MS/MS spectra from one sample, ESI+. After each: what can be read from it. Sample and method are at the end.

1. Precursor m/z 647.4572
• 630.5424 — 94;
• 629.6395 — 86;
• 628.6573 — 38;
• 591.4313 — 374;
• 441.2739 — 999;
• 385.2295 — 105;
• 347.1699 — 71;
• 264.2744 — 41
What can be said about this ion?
Composition C42H64O3P+; not identified further. A better scan would help confirm this. Retention 24.7 min.

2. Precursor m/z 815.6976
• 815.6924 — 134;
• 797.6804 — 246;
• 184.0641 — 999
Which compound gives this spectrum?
Likely the lipid PE-Cer 45:1;O2 (C47H95N2O6P, [M+H]+). Retention 24.2 min.

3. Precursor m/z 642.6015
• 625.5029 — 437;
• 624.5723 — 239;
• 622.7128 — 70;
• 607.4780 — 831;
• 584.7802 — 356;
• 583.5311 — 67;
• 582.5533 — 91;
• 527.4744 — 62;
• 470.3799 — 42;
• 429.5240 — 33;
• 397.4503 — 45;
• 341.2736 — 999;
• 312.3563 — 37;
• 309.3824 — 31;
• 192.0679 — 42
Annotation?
Tentative composition C39H80NO5+. Retention 25.0 min.

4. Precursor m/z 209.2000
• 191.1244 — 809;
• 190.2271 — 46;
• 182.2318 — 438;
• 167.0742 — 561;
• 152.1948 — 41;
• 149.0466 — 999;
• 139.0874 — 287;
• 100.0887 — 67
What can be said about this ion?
Reads as siloxane background ion. Retention 24.8 min.

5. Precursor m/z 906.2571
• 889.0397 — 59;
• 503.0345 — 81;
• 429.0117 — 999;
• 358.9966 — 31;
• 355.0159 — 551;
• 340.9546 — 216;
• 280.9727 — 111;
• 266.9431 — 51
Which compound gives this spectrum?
Reads as siloxane background ion. A better scan would help confirm this. Retention 24.1 min.

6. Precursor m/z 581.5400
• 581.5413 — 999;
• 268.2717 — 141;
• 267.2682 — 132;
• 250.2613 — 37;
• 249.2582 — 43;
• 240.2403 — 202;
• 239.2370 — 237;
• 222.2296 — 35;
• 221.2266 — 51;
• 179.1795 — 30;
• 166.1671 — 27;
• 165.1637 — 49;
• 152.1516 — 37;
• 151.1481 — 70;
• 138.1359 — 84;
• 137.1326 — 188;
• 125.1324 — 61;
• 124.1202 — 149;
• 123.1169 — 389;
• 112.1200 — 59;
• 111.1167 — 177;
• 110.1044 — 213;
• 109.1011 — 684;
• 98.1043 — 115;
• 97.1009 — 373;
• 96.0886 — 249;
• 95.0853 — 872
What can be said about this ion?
Formula candidates: C39H69N2O+ (score 0.18, explains 65%). Low-mass fragments fit 165.1637 C12H21+, 151.1481 C11H19+, 137.1326 C10H17+, 125.1324 C9H17+, 123.1169 C9H15+, 111.1167 C8H15+, 109.1011 C8H13+, 97.1009 C7H13+, 95.0853 C7H11+. Retention 24.2 min.

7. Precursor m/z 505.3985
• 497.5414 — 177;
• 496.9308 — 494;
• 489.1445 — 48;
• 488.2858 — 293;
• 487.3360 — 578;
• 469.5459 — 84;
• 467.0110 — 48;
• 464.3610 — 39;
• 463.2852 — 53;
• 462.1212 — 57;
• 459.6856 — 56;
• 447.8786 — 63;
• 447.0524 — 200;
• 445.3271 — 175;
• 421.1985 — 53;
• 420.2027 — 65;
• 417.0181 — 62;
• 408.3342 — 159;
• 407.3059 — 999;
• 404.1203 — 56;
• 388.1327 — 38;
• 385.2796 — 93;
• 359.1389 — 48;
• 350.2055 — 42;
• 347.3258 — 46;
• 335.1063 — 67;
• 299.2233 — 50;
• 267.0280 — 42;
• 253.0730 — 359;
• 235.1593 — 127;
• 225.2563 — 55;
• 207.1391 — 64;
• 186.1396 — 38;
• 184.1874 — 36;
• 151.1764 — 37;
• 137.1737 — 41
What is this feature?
Tentative composition C30H53N2O4+. A better scan would help confirm this. Retention 24.3 min.

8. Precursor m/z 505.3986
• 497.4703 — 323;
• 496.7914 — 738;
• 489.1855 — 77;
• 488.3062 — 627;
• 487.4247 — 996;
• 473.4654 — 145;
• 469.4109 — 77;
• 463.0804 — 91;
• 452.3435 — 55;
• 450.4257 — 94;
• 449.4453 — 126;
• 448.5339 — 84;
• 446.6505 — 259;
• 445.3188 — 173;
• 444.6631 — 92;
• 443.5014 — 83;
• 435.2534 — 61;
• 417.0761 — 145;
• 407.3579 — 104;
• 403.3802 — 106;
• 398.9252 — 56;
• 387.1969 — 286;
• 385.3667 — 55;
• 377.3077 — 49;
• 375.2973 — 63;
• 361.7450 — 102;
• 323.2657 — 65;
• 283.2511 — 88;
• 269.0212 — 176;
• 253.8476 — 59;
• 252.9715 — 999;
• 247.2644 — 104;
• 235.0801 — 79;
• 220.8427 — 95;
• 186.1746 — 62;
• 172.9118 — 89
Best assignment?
Tentative composition C30H53N2O4+. A better scan would help confirm this. Some main peaks are unassigned, so the spectrum may be mixed. Retention 24.7 min.

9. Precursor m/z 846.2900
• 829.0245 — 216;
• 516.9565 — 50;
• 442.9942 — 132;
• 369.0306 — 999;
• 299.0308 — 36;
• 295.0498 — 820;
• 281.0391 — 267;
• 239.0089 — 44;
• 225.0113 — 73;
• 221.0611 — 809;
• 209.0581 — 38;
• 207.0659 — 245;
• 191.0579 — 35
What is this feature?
Reads as siloxane background ion. A better scan would help confirm this. Retention 24.4 min.

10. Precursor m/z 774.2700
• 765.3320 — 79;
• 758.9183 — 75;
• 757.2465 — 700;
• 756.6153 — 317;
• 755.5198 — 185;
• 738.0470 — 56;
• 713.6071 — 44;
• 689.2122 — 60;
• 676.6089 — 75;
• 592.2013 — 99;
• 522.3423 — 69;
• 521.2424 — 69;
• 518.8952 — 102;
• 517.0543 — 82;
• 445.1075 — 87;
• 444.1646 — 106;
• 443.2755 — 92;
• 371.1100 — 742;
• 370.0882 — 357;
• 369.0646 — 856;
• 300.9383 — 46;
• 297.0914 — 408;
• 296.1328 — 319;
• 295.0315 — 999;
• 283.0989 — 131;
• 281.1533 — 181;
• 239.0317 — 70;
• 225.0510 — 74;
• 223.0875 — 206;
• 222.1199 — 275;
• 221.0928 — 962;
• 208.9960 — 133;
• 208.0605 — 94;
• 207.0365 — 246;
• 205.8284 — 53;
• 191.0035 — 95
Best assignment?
Reads as siloxane background ion. A better scan would help confirm this. Retention 24.0 min.

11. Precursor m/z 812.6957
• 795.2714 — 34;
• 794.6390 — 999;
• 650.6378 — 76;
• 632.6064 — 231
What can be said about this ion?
Tentative composition C48H94NO8+. A better scan would help confirm this. Some main peaks are unassigned, so the spectrum may be mixed. Retention 24.3 min.

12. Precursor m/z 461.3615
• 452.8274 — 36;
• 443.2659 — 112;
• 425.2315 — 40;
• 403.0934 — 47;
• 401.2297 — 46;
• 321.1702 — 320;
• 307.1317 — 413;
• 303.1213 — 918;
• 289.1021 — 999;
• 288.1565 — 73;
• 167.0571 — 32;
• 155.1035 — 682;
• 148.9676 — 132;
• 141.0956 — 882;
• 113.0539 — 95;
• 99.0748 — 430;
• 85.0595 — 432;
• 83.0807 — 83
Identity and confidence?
Tentative composition C29H49O4+. A better scan would help confirm this. Some main peaks are unassigned, so the spectrum may be mixed. Retention 24.8 min.

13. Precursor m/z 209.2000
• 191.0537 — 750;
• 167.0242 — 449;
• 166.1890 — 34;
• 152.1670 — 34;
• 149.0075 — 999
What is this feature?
Tentative composition C13H25N2+. A better scan would help confirm this. Some main peaks are unassigned, so the spectrum may be mixed. Retention 24.3 min.

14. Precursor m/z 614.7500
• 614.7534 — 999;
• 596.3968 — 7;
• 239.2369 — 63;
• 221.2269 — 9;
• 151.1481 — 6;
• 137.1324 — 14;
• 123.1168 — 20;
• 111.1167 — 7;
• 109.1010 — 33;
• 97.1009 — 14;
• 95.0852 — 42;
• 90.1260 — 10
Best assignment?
Low-mass fragments fit 151.1481 C11H19+, 137.1324 C10H17+, 123.1168 C9H15+, 111.1167 C8H15+, 109.1010 C8H13+, 97.1009 C7H13+, 95.0852 C7H11+. Retention 24.0 min.

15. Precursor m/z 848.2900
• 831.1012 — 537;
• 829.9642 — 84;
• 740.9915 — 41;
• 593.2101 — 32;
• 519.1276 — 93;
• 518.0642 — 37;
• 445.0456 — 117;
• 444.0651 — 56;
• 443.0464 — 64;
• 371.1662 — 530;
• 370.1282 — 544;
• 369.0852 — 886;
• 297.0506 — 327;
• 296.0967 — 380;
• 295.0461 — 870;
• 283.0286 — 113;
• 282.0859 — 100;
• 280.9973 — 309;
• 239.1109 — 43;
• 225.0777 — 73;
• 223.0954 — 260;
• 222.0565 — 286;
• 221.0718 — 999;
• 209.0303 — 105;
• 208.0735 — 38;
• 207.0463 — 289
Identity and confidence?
Reads as siloxane background ion. A better scan would help confirm this. Retention 24.5 min.

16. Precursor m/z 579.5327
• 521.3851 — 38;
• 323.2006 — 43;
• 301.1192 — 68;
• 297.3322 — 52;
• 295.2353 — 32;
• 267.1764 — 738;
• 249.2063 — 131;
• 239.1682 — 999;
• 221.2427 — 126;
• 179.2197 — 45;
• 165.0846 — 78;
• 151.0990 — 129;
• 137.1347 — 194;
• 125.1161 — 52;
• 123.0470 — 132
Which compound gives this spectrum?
Composition C37H71O4+; not identified further. A better scan would help confirm this. Retention 24.2 min.

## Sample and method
Organism: Homo sapiens
Mass spectrometer: LTQ Velos ETD
Material: cerebrospinal fluid
Method: lipidomics LC-MS/MS positive mode
Clinical group: reference population (no known metabolic disease)
Data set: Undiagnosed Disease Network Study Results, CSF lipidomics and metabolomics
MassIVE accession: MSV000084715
